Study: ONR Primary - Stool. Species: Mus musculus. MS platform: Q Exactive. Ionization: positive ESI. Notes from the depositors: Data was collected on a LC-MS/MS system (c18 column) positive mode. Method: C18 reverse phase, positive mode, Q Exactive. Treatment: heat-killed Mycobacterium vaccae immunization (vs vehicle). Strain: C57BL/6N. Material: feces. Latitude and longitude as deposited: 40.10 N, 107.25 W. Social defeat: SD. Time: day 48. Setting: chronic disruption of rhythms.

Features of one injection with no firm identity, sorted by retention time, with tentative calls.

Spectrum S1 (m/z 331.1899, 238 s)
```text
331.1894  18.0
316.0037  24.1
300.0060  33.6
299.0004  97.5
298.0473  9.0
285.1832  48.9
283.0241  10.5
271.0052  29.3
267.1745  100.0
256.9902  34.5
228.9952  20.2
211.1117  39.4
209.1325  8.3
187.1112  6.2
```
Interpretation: Ion formula C20H27O4+; adduct and structure open. A better scan would help confirm this. Some main peaks are unassigned, so the spectrum may be mixed.

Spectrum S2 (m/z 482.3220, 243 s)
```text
482.3218  31.1 [C25H44N3O6+ (precursor)]
156.0769  100.0 [C6H10N3O2+]
125.0962  2.7
110.0712  68.4 [C5H8N3+]
107.0854  2.9
95.0603  3.4
79.9906  2.1
79.0462  2.7
59.0193  2.0
```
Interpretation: Ion formula probably C25H44N3O6+. A better scan would help confirm this. Estimated probability 0.86.

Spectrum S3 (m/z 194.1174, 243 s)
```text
194.1174  100.0 [C11H16NO2+ (precursor)]
176.0248  1.6
160.0467  2.3
144.1148  2.1
135.0439  62.6 [C8H7O2+ loss of C3H9N]
107.0491  2.0
91.9132  2.0
83.0406  1.7
71.9521  2.3
58.0655  22.1 [C3H8N+]
```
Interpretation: Tentatively (4-carboxyphenyl)methyl-trimethylazanium, C[N+](C)(C)Cc1ccc(C(=O)O)cc1 (C11H16NO2, [M]+). Estimated probability 0.57.
Ranked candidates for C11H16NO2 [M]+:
  (4-carboxyphenyl)methyl-trimethylazanium, C[N+](C)(C)Cc1ccc(C(=O)O)cc1 (0.57)
  (3-carboxyphenyl)methyl-trimethylazanium, C[N+](C)(C)Cc1cccc(C(=O)O)c1 (0.06)
  not listed (0.37)

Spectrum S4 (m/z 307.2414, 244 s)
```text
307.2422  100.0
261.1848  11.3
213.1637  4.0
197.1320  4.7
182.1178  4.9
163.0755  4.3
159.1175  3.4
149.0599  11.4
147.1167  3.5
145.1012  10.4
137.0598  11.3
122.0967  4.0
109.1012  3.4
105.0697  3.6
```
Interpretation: Ion formula probably C23H31+. May be an in-source fragment.

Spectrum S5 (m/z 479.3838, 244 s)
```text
479.3854  100.0 [C28H51N2O4+ (precursor)]
466.5618  7.9
461.3717  7.2
443.3632  13.2 [C28H47N2O2+ loss of 2 H2O]
425.3496  36.1
408.3255  8.9 [C28H42NO+ loss of H9NO3]
227.8289  6.6
223.9008  6.4
201.0492  7.2
200.0758  5.5
147.1173  6.4 [C11H15+]
91.9122  8.5
72.0810  30.9 [C4H10N+]
70.0651  6.5 [C4H8N+]
```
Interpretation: Likely Putrescine-CA, CC(CCC(=O)NCCCCN)C1CCC2C3C(O)CC4CC(O)CCC4(C)C3CC(O)C12C or a close isomer (C28H50N2O4, [M+H]+). Class: Steroids and steroid derivatives. Estimated probability 0.84.
Ranked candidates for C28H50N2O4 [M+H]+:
  Putrescine-CA, CC(CCC(=O)NCCCCN)C1CCC2C3C(O)CC4CC(O)CCC4(C)C3CC(O)C12C (0.22)
  CC(CCC(=O)NCCCCN)C1C(O)CC2C3C(O)CC4CC(O)CCC4(C)C3CCC21C (in silico) (0.06)
  not listed (0.72)

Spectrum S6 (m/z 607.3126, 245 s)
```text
585.8869  2.2
419.1123  2.1
394.0479  1.8
303.1700  46.7 [C17H23N2O3+]
182.0811  2.0
180.1018  100.0 [C10H14NO2+]
164.0709  2.0
145.9528  1.6
124.0758  11.2 [C7H10NO+]
107.0395  1.8
84.0058  1.4
71.8902  1.4
```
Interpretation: Ion formula probably C33H43N4O7+. Estimated probability 0.72.

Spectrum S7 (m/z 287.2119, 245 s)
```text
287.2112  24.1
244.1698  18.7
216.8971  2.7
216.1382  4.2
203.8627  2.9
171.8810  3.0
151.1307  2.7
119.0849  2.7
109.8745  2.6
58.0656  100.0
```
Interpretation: Candidate ion formulas, none certain: C18H27N2O+ (score 0.79, explains 68%). If right, neutral C18H26N2O, [M+H]+. If C18H27N2O+: assigned ions: 244.1698 C16H22NO+, 216.1382 C14H18NO+, 58.0656 C3H8N+.

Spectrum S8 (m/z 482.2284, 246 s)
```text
482.2296  12.5 [C26H32N3O6+ (precursor)]
452.5481  7.5
359.1603  100.0 [C19H23N2O5+]
358.1940  9.6
358.1531  74.3 [C19H22N2O5+•]
341.1463  8.4
331.1663  12.4 [C18H23N2O4+]
330.1571  26.6 [C18H22N2O4+•]
271.1426  11.6
170.9762  7.7
156.0771  40.7 [C6H10N3O2+]
152.0710  8.3 [C8H10NO2+]
123.0784  6.4
110.0714  26.7 [C5H8N3+]
```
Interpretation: C26H32N3O6+; most likely C26H31N3O6 as [M+H]+. No structure assigned. A better scan would help confirm this. Estimated probability 0.72.

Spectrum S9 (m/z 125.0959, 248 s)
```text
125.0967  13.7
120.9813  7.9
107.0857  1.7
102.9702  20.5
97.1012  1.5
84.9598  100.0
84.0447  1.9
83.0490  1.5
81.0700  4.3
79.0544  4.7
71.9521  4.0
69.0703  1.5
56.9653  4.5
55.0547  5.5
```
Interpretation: Ion formula probably C8H13O+. May be an in-source fragment. Some main peaks are unassigned, so the spectrum may be mixed.

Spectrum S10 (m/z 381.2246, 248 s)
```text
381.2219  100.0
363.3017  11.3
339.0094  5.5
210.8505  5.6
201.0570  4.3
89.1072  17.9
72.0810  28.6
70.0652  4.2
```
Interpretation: By mass alone: 89.1072 C4H13N2+, 72.0810 C4H10N+, 70.0652 C4H8N+.

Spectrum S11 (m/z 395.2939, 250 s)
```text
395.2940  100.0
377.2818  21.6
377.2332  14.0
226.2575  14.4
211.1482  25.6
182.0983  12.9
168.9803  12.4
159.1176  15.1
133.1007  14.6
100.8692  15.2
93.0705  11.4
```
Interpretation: Ion formula probably C27H39O2+.

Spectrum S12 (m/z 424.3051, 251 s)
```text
424.3063  4.4 [C24H42NO5+ (precursor)]
372.2617  8.0
371.2581  100.0 [C24H35O3+ loss of 2 H2O + NH3]
354.2509  2.6
353.2476  37.4 [C24H33O2+ loss of H9NO3]
335.2366  14.0 [C24H31O+ loss of H11NO4]
283.2050  2.6
229.1583  3.0
211.1483  3.9
185.1320  2.6
173.1325  3.4
159.1169  4.2 [C12H15+]
145.1010  2.5
119.0856  2.8
```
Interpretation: Likely 3-Dehydrocholic acid, CC(CCC(=O)O)C1CCC2C3C(O)CC4CC(=O)CCC4(C)C3CC(O)C12C or a close isomer (C24H38O5, [M+NH4]+). Class: Steroids and steroid derivatives. Estimated probability 0.88.
Ranked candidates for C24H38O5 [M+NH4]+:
  3-Dehydrocholic acid, CC(CCC(=O)O)C1CCC2C3C(O)CC4CC(=O)CCC4(C)C3CC(O)C12C (0.39)
  not listed (0.61)

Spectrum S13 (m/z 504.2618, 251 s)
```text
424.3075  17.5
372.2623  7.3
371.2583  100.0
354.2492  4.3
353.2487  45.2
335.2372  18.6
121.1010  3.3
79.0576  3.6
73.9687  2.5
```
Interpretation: Ion formula C24H42NO8S+; adduct and structure open. A better scan would help confirm this.

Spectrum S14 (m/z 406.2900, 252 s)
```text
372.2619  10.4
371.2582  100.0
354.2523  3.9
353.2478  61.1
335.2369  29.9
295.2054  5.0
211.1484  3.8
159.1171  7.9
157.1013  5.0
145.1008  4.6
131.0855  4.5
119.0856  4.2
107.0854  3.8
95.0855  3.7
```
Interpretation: By mass alone: 159.1171 C12H15+, 157.1013 C12H13+.

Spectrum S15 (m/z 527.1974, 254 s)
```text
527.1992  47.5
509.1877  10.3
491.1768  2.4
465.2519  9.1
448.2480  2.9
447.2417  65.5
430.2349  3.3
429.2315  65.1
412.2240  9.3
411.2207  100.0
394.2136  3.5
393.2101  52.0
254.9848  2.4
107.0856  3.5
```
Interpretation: Precursor loses H2O to 509.1877, SO3 to 447.2417.
